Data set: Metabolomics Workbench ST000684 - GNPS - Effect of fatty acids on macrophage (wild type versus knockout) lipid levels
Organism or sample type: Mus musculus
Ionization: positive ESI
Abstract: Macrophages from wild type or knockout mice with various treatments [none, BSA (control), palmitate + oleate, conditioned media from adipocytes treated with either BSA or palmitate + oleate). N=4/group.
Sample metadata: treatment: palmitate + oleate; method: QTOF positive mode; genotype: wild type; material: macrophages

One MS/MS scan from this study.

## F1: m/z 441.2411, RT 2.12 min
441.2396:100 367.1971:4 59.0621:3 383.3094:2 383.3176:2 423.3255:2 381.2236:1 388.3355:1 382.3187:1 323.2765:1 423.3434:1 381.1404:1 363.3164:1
Tentative composition C25H38KO4+. Another ion of the same compound would help confirm this.
